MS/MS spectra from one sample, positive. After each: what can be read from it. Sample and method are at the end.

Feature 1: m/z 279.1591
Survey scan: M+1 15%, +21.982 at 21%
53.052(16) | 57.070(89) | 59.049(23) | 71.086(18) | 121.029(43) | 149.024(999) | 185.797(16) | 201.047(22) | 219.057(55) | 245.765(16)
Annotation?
Assigned ions: 149.024 C8H5O3+, 57.070 C4H9+. [M+H]+ of C16H22O4; probably Dibutyl phthalate, CCCCOC(=O)c1ccccc1C(=O)OCCCC or a near isomer. Class: Benzene and substituted derivatives. Observed at 1.1 min. CE 35.
Structure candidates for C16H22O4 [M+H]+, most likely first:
- Dibutyl phthalate, CCCCOC(=O)c1ccccc1C(=O)OCCCC 82%
- Diisobutyl phthalate, CC(C)COC(=O)c1ccccc1C(=O)OCC(C)C 6%
- something else 12%

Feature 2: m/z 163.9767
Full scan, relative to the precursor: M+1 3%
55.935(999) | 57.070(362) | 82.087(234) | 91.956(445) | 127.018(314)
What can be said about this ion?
Likely inorganic or metal-containing ion. This scan alone may not settle the call. Observed at 1.1 min. CE 35.

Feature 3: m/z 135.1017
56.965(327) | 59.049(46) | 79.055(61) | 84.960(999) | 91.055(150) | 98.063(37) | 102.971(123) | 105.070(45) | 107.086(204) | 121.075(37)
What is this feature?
Best ion formula, uncertain: C6H15O3+. Some main peaks are unassigned, so the spectrum may be mixed. The spectrum may be mixed. Observed at 1.1 min. CE 35.

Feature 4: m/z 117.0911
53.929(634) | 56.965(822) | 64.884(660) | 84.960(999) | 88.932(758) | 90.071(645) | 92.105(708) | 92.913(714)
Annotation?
Likely formula C6H12O2 ([M+H]+, ion C6H13O2+). Some main peaks are unassigned, so the spectrum may be mixed. The spectrum may be mixed. Observed at 1.1 min. CE 35.

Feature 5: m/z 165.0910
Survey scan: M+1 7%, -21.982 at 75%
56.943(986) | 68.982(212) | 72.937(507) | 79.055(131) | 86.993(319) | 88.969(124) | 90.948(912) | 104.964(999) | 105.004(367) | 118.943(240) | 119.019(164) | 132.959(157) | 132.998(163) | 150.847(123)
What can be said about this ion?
Best ion formula, uncertain: C10H13O2+. Some main peaks are unassigned, so the spectrum may be mixed. Observed at 1.1 min. CE 35.

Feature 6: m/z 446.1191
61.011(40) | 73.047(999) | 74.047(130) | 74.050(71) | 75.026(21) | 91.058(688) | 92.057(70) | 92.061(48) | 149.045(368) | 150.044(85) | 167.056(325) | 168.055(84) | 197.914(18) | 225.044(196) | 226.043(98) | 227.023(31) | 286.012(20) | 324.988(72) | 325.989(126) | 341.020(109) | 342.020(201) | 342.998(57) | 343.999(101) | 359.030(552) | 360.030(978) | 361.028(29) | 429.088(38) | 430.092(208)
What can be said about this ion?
Likely siloxane background ion. Observed at 1.1 min. CE 35.

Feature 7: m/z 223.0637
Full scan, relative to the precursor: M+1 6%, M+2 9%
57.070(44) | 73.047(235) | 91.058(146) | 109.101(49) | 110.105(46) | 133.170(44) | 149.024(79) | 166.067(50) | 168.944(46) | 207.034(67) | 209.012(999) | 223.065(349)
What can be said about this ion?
Likely metal adduct ion. Observed at 1.1 min. CE 35.

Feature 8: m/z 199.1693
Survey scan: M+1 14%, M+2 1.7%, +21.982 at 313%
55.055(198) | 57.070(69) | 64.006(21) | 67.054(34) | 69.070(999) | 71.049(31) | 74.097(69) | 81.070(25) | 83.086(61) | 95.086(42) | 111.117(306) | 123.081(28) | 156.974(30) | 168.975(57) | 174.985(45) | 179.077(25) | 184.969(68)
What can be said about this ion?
Main product ions: 111.117 C8H15+, 69.070 C5H9+, 57.070 C4H9+, 55.055 C4H7+. Likely formula C12H22O2 ([M+H]+, ion C12H23O2+). Observed at 1.1 min. CE 35.

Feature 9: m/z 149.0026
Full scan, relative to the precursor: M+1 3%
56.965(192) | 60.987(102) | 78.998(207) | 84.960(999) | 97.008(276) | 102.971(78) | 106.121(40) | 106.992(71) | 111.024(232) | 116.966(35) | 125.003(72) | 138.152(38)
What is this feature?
Probably not a sample metabolite as such: calcium adduct ion, CaC5H5N2O+. Observed at 1.1 min. CE 35.

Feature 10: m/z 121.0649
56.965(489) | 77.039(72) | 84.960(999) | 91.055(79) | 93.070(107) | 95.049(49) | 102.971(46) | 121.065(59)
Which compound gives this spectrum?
Best ion formula, uncertain: C8H9O+. This spectrum alone may not be enough to confirm it. Some main peaks are unassigned, so the spectrum may be mixed. The spectrum may be mixed. Observed at 1.1 min. CE 35.

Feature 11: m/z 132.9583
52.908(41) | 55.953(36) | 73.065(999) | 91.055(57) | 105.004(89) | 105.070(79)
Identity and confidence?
No formula scored well. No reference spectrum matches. The spectrum may be mixed. Observed at 1.1 min. CE 35.

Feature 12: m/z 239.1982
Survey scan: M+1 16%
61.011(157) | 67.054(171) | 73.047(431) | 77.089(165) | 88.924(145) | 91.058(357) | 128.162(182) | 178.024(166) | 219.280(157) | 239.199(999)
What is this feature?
Likely siloxane background ion. This scan alone may not settle the call. Observed at 1.1 min. CE 35.

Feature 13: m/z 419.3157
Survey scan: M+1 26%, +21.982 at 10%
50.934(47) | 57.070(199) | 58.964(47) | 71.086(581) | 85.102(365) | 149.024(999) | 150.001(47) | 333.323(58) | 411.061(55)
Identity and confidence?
Formula candidates: C26H43O4+, score 0.89. If right, neutral C26H42O4, [M+H]+. If C26H43O4+: fragment formulas: 149.024 C8H5O3+, 85.102 C6H13+, 71.086 C5H11+, 57.070 C4H9+. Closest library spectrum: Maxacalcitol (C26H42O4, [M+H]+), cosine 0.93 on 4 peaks; too weak to name it. Observed at 1.1 min. CE 35.

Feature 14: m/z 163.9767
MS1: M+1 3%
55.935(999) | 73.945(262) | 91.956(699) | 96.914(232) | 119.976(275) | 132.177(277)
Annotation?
Likely inorganic or metal-containing ion. Observed at 1.1 min. CE 35.

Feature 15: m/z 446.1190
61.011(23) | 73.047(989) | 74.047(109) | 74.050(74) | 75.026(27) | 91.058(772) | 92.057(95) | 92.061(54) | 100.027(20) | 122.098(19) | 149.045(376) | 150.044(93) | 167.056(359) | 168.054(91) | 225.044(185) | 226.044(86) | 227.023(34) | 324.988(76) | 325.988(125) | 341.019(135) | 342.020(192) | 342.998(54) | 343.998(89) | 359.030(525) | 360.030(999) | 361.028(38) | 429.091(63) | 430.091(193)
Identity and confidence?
Likely siloxane background ion. Observed at 1.2 min. CE 35.

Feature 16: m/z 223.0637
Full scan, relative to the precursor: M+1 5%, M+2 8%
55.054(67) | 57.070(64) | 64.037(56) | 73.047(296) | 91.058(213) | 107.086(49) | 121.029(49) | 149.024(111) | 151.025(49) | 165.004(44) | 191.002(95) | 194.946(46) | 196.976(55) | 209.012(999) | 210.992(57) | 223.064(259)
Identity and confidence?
Likely metal adduct ion. Observed at 1.2 min. CE 35.

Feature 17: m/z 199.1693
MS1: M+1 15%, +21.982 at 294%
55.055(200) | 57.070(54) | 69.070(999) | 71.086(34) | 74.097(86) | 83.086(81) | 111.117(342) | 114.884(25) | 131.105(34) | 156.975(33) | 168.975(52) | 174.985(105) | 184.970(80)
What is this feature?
Peaks explained: 111.117 C8H15+, 83.086 C6H11+, 69.070 C5H9+, 55.055 C4H7+. Likely formula C12H22O2 ([M+H]+, ion C12H23O2+). Observed at 1.2 min. CE 35.

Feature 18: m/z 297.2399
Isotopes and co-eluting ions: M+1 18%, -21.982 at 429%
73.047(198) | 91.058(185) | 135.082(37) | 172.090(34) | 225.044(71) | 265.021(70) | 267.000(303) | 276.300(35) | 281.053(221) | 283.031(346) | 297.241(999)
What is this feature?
Ion formula C16H34NaO3+; adduct and structure open. Another ion of the same compound would help confirm this. Some main peaks are unassigned, so the spectrum may be mixed. Observed at 1.2 min. CE 35.

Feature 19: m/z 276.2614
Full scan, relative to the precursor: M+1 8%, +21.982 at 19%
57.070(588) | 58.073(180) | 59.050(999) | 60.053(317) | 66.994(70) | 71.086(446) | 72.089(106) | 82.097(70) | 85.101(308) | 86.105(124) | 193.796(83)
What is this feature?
Likely formula C16H34O3 ([M+H]+, ion C16H35O3+). What was isolated is the M+1 isotope of that ion. Observed at 1.2 min. CE 35.

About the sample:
Organism: Vibrio cholerae
MS platform: Thermo Fusion Orbitrap
This injection: method: rp pos; strain: N16961 background; material: bacterial cells; factor: mutanat; sample source: Bacterial origin
Data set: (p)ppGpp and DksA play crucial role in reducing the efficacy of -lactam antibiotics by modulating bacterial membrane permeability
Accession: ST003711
